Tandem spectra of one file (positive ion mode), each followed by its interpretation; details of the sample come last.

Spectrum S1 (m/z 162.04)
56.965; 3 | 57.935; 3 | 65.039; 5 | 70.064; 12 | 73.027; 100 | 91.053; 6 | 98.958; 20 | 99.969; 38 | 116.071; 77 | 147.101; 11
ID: Not annotated. Retention 793 s.

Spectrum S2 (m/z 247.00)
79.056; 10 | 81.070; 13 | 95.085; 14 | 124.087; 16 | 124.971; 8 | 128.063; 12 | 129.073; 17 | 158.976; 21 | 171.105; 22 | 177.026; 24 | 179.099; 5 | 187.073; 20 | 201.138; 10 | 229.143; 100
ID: No annotation. Retention 790 s.

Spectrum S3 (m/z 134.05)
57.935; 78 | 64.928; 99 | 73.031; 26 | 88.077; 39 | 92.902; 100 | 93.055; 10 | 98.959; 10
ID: Likely inorganic or metal-containing ion. Retention 791 s.

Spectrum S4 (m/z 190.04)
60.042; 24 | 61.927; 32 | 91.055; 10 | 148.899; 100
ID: Likely inorganic or metal-containing ion. This scan alone may not settle the call. Retention 793 s.

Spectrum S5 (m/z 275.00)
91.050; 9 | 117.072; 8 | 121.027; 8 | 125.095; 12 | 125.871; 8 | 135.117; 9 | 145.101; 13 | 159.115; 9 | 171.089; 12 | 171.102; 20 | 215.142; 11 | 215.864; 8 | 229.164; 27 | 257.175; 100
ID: Unassigned. Retention 792 s.

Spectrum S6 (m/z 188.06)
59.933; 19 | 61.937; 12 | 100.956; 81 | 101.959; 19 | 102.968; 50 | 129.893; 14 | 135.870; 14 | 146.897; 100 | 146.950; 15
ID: Likely inorganic or metal-containing ion. Retention 788 s.

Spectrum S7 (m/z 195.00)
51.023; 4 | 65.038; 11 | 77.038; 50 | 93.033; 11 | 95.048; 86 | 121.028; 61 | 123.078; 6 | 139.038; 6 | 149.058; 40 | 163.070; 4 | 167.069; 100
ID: Fragments with one fitting formula: 121.028 C7H5O2+. Retention 792 s.

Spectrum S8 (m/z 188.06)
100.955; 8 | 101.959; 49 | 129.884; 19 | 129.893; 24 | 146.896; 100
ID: Likely inorganic or metal-containing ion. This scan alone may not settle the call. Retention 793 s.

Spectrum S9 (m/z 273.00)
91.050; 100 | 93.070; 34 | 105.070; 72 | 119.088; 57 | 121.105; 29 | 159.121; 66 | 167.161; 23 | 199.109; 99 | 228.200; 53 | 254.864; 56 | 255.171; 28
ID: Likely inorganic or metal-containing ion. This scan alone may not settle the call. Retention 792 s.

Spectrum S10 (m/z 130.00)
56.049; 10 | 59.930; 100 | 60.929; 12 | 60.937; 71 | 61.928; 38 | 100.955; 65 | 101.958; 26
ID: Likely inorganic or metal-containing ion. Retention 792 s.

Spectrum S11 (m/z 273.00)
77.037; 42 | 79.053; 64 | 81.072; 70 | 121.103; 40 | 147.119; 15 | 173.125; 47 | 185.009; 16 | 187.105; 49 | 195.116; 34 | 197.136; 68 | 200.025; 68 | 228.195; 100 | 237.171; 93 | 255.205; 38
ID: Likely inorganic or metal-containing ion. This scan alone may not settle the call. Retention 790 s.

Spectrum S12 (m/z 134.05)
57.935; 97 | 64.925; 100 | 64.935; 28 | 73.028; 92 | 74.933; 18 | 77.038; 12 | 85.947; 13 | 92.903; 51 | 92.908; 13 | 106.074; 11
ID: Likely inorganic or metal-containing ion. This scan alone may not settle the call. Retention 788 s.

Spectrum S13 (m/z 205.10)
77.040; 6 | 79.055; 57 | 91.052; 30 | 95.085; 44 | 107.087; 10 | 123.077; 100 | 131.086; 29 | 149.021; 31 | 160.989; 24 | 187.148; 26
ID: Fragments with one fitting formula: 131.086 C10H11+, 95.085 C7H11+, 79.055 C6H7+. Retention 789 s.

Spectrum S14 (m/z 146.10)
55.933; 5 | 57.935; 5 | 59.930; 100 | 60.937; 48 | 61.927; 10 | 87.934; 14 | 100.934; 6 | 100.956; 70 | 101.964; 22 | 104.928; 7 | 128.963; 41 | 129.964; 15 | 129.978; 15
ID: Likely inorganic or metal-containing ion. Retention 791 s.

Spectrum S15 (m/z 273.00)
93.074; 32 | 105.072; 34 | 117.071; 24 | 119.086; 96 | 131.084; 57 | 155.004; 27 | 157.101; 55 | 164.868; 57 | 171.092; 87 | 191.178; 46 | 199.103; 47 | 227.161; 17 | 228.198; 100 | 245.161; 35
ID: Likely inorganic or metal-containing ion. This scan alone may not settle the call. Retention 787 s.

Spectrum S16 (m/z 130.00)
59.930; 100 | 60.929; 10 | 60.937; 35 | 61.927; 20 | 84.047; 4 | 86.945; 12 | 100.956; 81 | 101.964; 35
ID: Likely inorganic or metal-containing ion. Retention 789 s.

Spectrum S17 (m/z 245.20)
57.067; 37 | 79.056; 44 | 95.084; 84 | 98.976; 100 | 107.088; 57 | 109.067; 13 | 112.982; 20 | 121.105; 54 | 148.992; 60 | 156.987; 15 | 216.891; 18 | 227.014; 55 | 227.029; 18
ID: Likely inorganic or metal-containing ion. This scan alone may not settle the call. Retention 790 s.

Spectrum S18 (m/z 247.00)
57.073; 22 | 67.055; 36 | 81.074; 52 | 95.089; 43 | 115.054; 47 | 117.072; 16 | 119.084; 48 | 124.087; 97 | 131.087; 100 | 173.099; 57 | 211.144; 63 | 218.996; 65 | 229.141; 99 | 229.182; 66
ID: No confident match or formula. Retention 787 s.

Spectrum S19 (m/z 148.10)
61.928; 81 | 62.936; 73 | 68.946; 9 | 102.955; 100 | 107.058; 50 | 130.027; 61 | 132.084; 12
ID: Likely inorganic or metal-containing ion. Retention 788 s.

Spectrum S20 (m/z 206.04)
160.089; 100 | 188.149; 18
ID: Likely inorganic or metal-containing ion. This scan alone may not settle the call. Retention 791 s.

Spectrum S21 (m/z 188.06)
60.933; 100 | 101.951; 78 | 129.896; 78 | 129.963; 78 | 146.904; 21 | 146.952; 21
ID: Likely inorganic or metal-containing ion. This scan alone may not settle the call. Retention 790 s.

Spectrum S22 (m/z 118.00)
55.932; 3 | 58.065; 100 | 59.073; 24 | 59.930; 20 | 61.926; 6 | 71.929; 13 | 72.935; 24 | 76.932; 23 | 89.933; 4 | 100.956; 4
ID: Likely inorganic or metal-containing ion. This scan alone may not settle the call. Retention 791 s.

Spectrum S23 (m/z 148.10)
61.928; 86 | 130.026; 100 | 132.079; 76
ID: Likely inorganic or metal-containing ion. This scan alone may not settle the call. Retention 791 s.

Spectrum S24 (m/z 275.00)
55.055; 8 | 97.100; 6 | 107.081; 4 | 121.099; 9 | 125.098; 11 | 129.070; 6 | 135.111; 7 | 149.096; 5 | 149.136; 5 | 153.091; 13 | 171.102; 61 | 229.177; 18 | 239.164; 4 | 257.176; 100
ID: No confident match or formula. Retention 790 s.

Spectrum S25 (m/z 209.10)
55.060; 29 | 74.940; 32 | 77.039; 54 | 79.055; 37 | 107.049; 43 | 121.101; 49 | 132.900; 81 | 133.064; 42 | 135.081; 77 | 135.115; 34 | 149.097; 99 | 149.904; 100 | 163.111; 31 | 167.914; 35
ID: Likely inorganic or metal-containing ion. This scan alone may not settle the call. Retention 792 s.

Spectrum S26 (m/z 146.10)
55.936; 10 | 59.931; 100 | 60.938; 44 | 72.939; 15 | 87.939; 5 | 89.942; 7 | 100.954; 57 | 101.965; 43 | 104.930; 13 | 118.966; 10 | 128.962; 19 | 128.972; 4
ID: Likely inorganic or metal-containing ion. Retention 788 s.

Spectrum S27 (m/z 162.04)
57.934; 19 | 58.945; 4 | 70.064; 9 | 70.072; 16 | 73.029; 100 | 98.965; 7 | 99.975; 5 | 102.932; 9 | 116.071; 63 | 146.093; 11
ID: Fragments with one fitting formula: 73.029 C3H5O2+. Retention 788 s.

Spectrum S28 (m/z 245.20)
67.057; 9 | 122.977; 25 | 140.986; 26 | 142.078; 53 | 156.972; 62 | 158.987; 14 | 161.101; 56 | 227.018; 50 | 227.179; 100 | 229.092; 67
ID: Likely inorganic or metal-containing ion. This scan alone may not settle the call. Retention 792 s.

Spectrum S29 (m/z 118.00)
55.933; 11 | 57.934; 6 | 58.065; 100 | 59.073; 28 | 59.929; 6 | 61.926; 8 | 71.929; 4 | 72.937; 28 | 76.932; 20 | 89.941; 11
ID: Likely inorganic or metal-containing ion. This scan alone may not settle the call. Retention 789 s.

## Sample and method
Organism or sample type: Mus musculus
Acquired on: ABI Sciex 5600 TripleTOF
Genotype: Ahr heterozygous (Ahr+/-)
Treatment: none (chow diet)
Material: serum
Run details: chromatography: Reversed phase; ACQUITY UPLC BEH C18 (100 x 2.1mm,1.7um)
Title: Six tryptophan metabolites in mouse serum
